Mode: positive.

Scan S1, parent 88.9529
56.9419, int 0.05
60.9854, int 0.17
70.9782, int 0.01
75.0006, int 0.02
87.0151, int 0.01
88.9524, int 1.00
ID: Reads as inorganic or metal-containing ion. A better scan would help confirm this. Estimated probability 0.76. Observed at 8.7 min.

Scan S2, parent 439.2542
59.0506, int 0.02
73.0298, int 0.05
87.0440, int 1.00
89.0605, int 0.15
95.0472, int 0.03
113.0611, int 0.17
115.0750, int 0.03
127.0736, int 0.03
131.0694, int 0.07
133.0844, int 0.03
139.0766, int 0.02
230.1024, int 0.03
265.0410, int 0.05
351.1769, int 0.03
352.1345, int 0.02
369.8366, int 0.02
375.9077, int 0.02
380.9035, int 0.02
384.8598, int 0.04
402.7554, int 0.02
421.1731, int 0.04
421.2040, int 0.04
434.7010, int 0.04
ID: Main product ions: 131.0694 C6H11O3+, 113.0611 C6H9O2+, 89.0605 C4H9O2+, 87.0440 C4H7O2+, 73.0298 C3H5O2+. Likely formula C20H38O10 ([M+H]+, ion C20H39O10+). Estimated probability 0.82. Observed at 8.6 min.
Possible structures for C20H38O10 [M+H]+ (probability): C=C(C)C(=O)OCCOCCOCCOCCOCCOCCOCCOCCO (8%); C=COCCOCCOCCOCCOCCOCCOCCOCCOC(C)=O (6%); CC(=O)OCCOCCOCCOCCOCCOCCOCC1COC(C)(C)O1 (in silico) (4%); something else (82%)

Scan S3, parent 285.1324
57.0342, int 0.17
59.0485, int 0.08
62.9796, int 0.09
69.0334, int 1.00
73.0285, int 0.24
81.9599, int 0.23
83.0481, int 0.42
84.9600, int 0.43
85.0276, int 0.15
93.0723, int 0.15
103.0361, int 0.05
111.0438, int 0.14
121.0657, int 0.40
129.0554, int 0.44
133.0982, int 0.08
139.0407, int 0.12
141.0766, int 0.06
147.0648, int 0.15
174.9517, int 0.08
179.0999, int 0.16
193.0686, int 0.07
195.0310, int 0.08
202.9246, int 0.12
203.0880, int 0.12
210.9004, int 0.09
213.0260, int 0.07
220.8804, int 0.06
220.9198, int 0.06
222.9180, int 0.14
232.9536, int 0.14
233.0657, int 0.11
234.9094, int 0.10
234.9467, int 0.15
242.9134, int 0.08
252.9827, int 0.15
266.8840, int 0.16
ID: Ion formula probably C14H21O6+. A better scan would help confirm this. Estimated probability 0.70. Observed at 8.6 min.

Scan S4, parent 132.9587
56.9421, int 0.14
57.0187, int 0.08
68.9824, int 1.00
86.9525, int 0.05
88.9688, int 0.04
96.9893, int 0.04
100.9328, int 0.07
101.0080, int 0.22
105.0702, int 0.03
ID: Reads as inorganic or metal-containing ion. Estimated probability 0.80. Observed at 8.6 min.

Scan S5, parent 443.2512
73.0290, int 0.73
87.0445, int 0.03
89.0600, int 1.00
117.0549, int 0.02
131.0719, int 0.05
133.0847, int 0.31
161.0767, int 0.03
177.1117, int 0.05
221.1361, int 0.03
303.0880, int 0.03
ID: Main product ions: 133.0847 C6H13O3+, 89.0600 C4H9O2+, 73.0290 C3H5O2+. Likely formula C19H38O11 ([M+H]+, ion C19H39O11+). Estimated probability 0.76. Observed at 8.7 min.
Possible structures for C19H38O11 [M+H]+ (probability): O=COCCOCCOCCOCCOCCOCCOCCOCCOCCO (in silico) (17%); O=C(O)CCOCCOCCOCCOCCOCCOCCOCCOCCO (5%); something else (78%)

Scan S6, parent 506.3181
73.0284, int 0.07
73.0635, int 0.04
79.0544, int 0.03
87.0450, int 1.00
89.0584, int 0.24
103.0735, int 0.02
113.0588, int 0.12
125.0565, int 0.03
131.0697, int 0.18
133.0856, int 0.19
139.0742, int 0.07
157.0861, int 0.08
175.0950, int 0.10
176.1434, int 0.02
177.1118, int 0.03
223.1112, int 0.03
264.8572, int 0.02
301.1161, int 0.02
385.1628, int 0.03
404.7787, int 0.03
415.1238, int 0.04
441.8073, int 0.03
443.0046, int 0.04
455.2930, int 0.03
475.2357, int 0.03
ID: Ion formula probably C21H48NO12+. Estimated probability 0.69. Observed at 8.6 min.
Possible structures for C21H44O12 [M+NH4]+ (probability): OCCOCCOCC(COCCOCCO)(COCCOCCO)COCCOCCO (10%); COC(O)COCCOCCOCCOCCOCCOCCOCCOCCOCCO (5%); something else (85%)

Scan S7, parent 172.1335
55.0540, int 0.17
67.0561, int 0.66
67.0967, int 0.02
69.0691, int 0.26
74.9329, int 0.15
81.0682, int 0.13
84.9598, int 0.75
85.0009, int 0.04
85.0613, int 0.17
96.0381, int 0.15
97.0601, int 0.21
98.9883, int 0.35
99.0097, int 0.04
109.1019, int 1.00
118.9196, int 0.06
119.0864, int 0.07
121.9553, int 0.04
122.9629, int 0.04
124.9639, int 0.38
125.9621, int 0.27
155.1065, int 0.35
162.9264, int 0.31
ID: Losses from the precursor: NH3 to 155.1065. Ion formula C9H18NO2+; adduct and structure open. Much of the strong signal is not assigned to this ion. Observed at 8.6 min.

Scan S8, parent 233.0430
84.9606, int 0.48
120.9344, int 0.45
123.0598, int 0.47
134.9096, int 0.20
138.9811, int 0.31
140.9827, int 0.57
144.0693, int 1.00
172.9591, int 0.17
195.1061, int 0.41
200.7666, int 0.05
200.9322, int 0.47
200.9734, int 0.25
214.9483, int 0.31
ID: Ion formula C10H10NaO5+; adduct and structure open. This ion alone may not settle the call. Much of the strong signal is not assigned to this ion. Observed at 8.7 min.

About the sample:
Sample origin: Mus musculus
Mass spectrometer: 6545 Q-TOF LC/MS
Material: bronchoalveolar lavage fluid
Health: ARDS model
Extract: chloroform-methanol-water (1:3:1)
Treatment: LPS ARDS plus IL4 engineered EVs
Latitude and longitude as deposited: 40.00 N, 83.02 W
Dataset: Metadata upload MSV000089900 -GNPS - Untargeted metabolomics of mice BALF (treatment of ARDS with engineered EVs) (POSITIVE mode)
